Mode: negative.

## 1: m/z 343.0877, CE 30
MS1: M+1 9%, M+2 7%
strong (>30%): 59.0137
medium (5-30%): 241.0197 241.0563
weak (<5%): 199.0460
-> Ranked ion formulas (unconfirmed): C16H15N4O3S- (score 0.59, explains 77%). If right, neutral C16H16N4O3S, [M-H]-. Assuming C16H15N4O3S-: main product ions: 241.0563 C12H9N4S-, 59.0137 C2H3O2-. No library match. Observed at 929 s.

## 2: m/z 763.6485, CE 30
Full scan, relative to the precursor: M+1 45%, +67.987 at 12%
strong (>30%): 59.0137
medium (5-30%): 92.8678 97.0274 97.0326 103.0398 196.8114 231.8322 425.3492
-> Best ion formula, uncertain: C47H87O7-. Observed at 931 s.
Assigned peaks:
  59.0137: C2H3O2-
  103.0398: C4H7O3-

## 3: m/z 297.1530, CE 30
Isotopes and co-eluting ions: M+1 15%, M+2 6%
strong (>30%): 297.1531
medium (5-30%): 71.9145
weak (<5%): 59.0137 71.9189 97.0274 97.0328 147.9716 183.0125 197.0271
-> Best ion formula, uncertain: C16H25O3S-. This spectrum alone may not be enough to confirm it. Observed at 932 s.

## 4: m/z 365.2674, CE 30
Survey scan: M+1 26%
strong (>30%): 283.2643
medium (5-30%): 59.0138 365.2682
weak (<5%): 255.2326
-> Small ions: 59.0138 C2H3O2-. Ranked ion formulas (unconfirmed): C20H36F3O2- (score 0.20, explains 72%). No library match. Observed at 932 s.

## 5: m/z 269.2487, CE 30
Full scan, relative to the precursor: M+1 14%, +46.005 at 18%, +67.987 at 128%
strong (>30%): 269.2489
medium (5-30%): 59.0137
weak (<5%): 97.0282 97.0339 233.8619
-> Best ion formula, uncertain: C17H33O2-. This scan alone may not settle the call. (p = 0.71). Observed at 932 s.
Assigned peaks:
  59.0137: C2H3O2-
  269.2489: C17H33O2- precursor

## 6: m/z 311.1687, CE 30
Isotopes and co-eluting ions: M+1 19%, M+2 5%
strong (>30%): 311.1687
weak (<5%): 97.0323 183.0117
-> Tentatively 4-undecan-3-ylbenzenesulfonic acid, CCCCCCCCC(CC)c1ccc(S(=O)(=O)O)cc1 or a related isomer (C17H28O3S, [M-H]-). Likely class: Benzene and substituted derivatives. (p = 0.51). Observed at 935 s.
Ranked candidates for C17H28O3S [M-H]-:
  4-undecan-3-ylbenzenesulfonic acid, CCCCCCCCC(CC)c1ccc(S(=O)(=O)O)cc1 (0.07)
  4-undecan-2-ylbenzenesulfonic acid, CCCCCCCCCC(C)c1ccc(S(=O)(=O)O)cc1 (0.06)
  C11-LAS, CCCCCCC(CCCC)c1ccc(S(=O)(=O)O)cc1 (0.03)
  other (0.84)
Assigned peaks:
  183.0117: C8H7O3S-
  311.1687: C17H27O3S- precursor

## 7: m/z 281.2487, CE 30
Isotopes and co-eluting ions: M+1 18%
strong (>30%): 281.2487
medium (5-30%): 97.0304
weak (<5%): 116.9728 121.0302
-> Best ion formula, uncertain: C18H33O2-. This scan alone may not settle the call. (p = 0.80). Observed at 936 s.
Assigned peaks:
  97.0304: C5H5O2-
  281.2487: C18H33O2- precursor

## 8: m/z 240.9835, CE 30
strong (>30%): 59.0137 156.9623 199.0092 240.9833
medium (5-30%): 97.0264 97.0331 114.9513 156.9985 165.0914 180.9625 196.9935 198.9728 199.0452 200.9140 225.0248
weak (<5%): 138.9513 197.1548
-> No formula scored well. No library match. The spectrum may be mixed. Observed at 939 s.

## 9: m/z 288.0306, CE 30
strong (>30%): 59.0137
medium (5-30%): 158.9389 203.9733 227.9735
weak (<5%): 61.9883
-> Small ions: 59.0137 C2H3O2-. Ranked ion formulas (unconfirmed): C7H15NO7PS- (score 0.14, explains 82%). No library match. The spectrum may be mixed. Observed at 940 s.

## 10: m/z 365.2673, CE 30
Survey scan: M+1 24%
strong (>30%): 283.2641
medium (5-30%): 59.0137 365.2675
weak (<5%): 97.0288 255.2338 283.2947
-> Small ions: 59.0137 C2H3O2-. Ranked ion formulas (unconfirmed): C20H36F3O2- (score 0.18, explains 65%). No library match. Observed at 943 s.

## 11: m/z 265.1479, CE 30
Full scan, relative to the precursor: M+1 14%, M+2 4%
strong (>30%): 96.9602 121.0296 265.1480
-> Ion formula C12H25O4S-; adduct and structure open. Observed at 944 s.

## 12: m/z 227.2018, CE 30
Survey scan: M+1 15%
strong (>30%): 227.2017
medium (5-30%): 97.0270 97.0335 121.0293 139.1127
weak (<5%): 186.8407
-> Ion formula C14H27O2-; adduct and structure open. Observed at 945 s.

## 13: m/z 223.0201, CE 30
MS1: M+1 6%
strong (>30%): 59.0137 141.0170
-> Likely salt cluster ion: C6H9O6Na2-. (p = 0.97). Observed at 946 s.

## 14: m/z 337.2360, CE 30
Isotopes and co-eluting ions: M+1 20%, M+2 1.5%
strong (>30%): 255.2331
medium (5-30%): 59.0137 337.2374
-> Best ion formula, uncertain: C18H34NaO4-. This ion alone may not settle the call. (p = 0.62). Observed at 946 s.
Assigned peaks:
  59.0137: C2H3O2-
  255.2331: C16H31O2-
  337.2374: C18H34NaO4- precursor

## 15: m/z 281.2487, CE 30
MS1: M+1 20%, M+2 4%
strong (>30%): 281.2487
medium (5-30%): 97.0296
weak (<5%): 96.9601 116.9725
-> Best ion formula, uncertain: C18H33O2-. Observed at 947 s.

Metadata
Source: Mus musculus
Instrument: Thermo Q Exactive Plus Orbitrap
Run details: material: Neuro2A cells; time: 48 hours after transfection; strain: N2A Piezo1 knockout cell line; method: negative ionization, reversed phase lipidomics; chromatography: Reversed phase; Agilent InfinityLab Poroshell 120 EC-C18 (100 x 3mm,2.7um)
Title: Analysis of lipid profiles of N2A-Pz1-KO cells expressing tdTOMATO-vector (mock), TMEM120A, or TMEM120B
Accession: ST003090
